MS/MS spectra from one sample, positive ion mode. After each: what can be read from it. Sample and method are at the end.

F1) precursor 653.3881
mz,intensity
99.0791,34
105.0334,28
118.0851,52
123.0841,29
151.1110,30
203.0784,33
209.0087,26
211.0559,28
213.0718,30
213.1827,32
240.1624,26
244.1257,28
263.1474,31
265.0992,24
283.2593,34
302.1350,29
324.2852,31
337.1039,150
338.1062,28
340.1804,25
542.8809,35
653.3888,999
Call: Tentative composition C35H57O11+. This scan alone may not settle the call. Retention 9.6 min.

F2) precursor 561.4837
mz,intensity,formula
81.0691,76,C6H9+
83.0833,260,
95.0872,210,
97.0633,67,C4H10NaO+
97.1002,115,
109.1003,162,
111.1158,77,
121.1007,141,C9H13+
125.0967,68,C8H13O+
135.1162,65,C10H15+
149.1313,82,
157.1234,69,C9H17O2+
167.1432,132,C11H19O+
177.1638,246,C13H21+
243.1184,66,
247.2457,154,
265.2539,999,C18H33O+
282.2877,96,
283.2643,149,C18H35O2+
310.3139,73,
559.4006,122,
561.4877,650,precursor
Call: Tentative composition C34H66NaO4+. This ion alone may not settle the call. (p = 0.65). Retention 9.6 min.

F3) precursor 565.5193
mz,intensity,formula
81.0691,132,C6H9+
83.0844,150,
85.0995,81,
95.0843,144,
97.1008,166,C7H13+
107.0855,94,C8H11+
121.1003,142,
123.1169,84,C9H15+
125.0956,89,C8H13O+
135.1174,97,C10H15+
139.1132,98,
143.1062,75,C8H15O2+
149.1318,132,
177.1656,87,
181.1603,96,
195.1763,87,
247.2431,350,C18H31+
265.2537,999,C18H33O+
266.2560,197,
283.2665,159,
529.5004,186,C36H65O2+
562.4881,74,
Call: The ion is C36H69O4+. Class: Fatty Acyls. This scan alone may not settle the call. (p = 0.97). Retention 9.6 min.

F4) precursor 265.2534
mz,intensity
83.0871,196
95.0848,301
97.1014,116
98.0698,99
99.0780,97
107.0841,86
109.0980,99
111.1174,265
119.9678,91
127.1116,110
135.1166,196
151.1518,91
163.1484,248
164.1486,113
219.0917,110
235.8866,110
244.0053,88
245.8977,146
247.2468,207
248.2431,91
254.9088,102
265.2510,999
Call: Fragments with one fitting formula: 163.1484 C12H19+, 135.1166 C10H15+, 111.1174 C8H15+, 97.1014 C7H13+. No confident formula. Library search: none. Retention 9.6 min.

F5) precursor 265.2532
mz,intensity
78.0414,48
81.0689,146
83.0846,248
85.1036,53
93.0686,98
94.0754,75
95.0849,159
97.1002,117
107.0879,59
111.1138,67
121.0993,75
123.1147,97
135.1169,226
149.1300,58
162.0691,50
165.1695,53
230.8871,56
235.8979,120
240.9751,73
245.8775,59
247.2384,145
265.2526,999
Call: The ion is C18H33O+. This scan alone may not settle the call. Retention 9.6 min.

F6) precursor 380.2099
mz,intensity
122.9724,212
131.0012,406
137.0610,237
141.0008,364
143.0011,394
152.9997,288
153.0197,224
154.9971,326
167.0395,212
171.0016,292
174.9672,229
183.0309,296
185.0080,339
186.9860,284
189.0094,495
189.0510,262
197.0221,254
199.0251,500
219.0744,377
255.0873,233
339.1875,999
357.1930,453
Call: Fragments with one fitting formula: 137.0610 C8H9O2+. No confident formula. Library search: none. Retention 9.7 min.

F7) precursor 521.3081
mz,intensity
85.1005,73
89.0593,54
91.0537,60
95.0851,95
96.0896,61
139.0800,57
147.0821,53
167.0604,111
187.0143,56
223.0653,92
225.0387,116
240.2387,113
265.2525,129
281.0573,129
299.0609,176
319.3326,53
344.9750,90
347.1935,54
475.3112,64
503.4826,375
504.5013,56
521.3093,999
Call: Likely siloxane background ion. This scan alone may not settle the call. (p = 0.93). Retention 9.7 min.

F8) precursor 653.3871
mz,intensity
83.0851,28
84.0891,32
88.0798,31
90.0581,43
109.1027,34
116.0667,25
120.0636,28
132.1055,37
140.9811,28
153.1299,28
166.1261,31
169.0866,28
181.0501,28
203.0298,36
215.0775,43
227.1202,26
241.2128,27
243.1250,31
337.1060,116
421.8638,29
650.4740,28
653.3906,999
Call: Tentative composition C35H57O11+. This scan alone may not settle the call. Retention 9.7 min.

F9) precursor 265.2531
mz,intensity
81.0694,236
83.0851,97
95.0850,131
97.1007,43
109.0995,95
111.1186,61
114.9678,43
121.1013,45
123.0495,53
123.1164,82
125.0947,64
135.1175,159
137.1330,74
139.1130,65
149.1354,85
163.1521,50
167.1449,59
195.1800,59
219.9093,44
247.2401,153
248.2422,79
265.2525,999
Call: The ion is C18H33O+. Retention 9.7 min.

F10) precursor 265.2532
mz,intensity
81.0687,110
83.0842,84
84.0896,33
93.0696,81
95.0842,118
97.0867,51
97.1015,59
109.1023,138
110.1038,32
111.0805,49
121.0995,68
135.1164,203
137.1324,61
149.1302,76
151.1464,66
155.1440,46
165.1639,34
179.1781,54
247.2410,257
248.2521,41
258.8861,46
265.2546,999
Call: The ion is C18H33O+. This scan alone may not settle the call. Retention 9.7 min.

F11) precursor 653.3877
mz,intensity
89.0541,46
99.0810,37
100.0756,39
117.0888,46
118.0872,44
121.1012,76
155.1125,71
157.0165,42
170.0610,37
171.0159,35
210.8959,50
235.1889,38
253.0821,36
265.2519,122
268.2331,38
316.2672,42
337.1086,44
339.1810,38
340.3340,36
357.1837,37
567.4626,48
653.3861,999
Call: Fragments with one fitting formula: 121.1012 C9H13+, 118.0872 C5H12NO2+, 99.0810 C6H11O+. No confident formula. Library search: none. Retention 9.7 min.

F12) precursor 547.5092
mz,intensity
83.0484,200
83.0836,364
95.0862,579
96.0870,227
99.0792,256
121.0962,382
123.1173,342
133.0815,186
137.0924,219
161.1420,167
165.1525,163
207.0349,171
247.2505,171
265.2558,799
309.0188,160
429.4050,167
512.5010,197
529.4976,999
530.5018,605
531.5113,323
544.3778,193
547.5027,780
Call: Losses from the precursor: H2O to 529.4976. Fragments with one fitting formula: 123.1173 C9H15+, 95.0862 C7H11+. No confident formula. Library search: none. Retention 9.7 min.

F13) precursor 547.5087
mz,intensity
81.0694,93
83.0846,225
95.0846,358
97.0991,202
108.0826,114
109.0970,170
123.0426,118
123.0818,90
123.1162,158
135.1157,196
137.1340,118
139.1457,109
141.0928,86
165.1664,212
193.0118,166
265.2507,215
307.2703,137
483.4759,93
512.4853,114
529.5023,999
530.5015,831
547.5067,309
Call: Tentative composition C36H67O3+. This scan alone may not settle the call. Retention 9.7 min.

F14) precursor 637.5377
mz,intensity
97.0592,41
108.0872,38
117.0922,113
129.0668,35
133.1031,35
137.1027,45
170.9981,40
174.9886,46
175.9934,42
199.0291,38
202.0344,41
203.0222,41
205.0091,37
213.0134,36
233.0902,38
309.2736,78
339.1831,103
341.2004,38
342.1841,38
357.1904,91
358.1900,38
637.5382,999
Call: Fragments with one fitting formula: 117.0922 C6H13O2+. No confident formula. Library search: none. Retention 9.7 min.

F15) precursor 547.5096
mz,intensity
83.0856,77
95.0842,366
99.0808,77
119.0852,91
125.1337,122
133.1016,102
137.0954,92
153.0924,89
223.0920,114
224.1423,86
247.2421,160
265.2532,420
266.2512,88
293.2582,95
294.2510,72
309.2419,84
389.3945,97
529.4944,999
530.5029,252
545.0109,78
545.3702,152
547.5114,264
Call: Tentative composition C36H67O3+. Retention 9.7 min.

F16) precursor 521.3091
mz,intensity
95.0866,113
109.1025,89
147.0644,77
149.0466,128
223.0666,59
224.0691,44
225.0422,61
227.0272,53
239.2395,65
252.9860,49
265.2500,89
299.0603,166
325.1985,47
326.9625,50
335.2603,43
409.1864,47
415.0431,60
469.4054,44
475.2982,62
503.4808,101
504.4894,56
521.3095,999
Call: Fragments with one fitting formula: 95.0866 C7H11+. No confident formula. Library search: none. Retention 9.7 min.

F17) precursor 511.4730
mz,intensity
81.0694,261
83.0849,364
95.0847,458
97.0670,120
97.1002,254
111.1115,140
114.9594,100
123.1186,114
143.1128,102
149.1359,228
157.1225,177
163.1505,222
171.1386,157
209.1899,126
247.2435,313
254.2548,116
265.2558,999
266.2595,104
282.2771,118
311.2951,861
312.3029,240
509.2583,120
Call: Tentative composition C32H63O4+. Retention 9.7 min.

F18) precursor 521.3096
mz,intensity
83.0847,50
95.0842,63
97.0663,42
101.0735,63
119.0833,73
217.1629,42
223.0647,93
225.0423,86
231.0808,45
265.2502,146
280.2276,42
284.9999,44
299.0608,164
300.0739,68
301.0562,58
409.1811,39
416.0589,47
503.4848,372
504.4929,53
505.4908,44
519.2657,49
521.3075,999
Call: Likely siloxane background ion. This scan alone may not settle the call. (p = 0.93). Retention 9.7 min.

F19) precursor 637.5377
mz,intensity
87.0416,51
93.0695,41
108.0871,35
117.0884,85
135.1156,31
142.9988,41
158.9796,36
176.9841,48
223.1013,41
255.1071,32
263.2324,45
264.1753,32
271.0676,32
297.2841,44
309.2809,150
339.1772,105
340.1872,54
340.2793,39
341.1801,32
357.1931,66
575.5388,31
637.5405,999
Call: Fragments with one fitting formula: 142.9988 C5H3O5+, 93.0695 C7H9+. No confident formula. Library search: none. Retention 9.7 min.

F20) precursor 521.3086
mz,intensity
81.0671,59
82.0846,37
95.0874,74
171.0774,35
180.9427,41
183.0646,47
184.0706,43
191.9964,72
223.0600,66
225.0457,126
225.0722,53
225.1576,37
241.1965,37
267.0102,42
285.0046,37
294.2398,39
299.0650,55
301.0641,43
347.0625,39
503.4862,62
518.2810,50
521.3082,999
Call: Likely siloxane background ion. This scan alone may not settle the call. (p = 0.91). Retention 9.8 min.

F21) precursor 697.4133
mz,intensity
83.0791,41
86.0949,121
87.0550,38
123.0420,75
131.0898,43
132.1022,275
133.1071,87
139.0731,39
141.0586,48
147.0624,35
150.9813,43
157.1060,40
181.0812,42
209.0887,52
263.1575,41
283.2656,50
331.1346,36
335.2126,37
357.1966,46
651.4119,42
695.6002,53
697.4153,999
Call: Fragments with one fitting formula: 87.0550 C3H7N2O+. No confident formula. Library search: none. Retention 9.8 min.

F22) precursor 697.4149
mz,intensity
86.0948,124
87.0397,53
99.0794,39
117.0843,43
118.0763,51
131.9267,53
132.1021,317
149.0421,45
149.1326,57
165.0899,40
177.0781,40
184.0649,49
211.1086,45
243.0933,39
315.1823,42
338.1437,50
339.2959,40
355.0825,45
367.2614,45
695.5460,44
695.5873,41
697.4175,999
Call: Fragments with one fitting formula: 149.1326 C11H17+. No confident formula. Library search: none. Retention 9.8 min.

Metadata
Acquired on: maXis
Run type: blank
Title: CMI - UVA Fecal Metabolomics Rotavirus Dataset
Tags: CMI, GNPS, Fecal, Metabolomics
MassIVE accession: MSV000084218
